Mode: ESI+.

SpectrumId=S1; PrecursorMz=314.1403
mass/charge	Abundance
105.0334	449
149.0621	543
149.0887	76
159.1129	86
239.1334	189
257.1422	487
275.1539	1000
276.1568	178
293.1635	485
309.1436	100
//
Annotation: Ion formula probably C18H20NO4+. A better scan would help confirm this. Some main peaks are unassigned, so the spectrum may be mixed. tR 7.1 min.

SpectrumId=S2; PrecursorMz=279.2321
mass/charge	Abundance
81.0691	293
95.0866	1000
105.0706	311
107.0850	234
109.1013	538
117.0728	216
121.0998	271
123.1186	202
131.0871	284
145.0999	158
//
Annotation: Composition C18H31O2+; not identified further. tR 7.7 min.

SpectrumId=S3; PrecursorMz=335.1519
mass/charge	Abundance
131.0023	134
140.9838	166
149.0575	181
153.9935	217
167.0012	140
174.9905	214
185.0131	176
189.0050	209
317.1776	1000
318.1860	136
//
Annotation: No confident match or formula. tR 7.7 min.

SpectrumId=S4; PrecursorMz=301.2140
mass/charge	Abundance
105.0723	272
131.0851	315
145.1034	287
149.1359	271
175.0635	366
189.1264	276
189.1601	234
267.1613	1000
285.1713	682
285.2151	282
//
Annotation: Ion formula probably C18H30NaO2+. A better scan would help confirm this. Some main peaks are unassigned, so the spectrum may be mixed. tR 7.7 min.

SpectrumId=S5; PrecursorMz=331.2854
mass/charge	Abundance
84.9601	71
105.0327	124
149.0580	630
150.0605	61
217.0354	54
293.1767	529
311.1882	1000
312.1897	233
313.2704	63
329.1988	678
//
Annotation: Ion formula probably C19H39O4+. A better scan would help confirm this. Some main peaks are unassigned, so the spectrum may be mixed. tR 7.9 min.

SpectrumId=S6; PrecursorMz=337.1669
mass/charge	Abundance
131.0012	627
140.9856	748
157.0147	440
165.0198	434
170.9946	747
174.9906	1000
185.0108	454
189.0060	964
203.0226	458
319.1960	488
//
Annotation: Likely metal adduct ion. Estimated probability 0.71. tR 8.1 min.

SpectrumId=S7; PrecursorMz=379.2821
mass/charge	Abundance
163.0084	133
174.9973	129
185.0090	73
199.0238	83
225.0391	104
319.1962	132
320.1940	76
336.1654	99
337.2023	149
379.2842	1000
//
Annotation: Composition C21H40NaO4+; not identified further. This ion alone may not settle the call. tR 8.1 min.

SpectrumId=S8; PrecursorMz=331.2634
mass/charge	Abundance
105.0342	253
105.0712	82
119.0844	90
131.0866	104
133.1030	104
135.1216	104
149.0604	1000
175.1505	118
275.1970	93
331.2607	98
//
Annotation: Ion formula probably C22H35O2+. Estimated probability 0.84. tR 8.2 min.
Fragment ions: 105.0342 C7H5O+; 149.0604 C9H9O2+; 331.2607 C22H35O2+ (precursor)

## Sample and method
Organism or sample type: Homo sapiens
Acquired on: maXis
Extract: methanol-water (4:1)
Material: breast milk
Method: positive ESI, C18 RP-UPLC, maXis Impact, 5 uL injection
Clinical group: healthy
Tags: breast milk, GNPS, SEED CMI
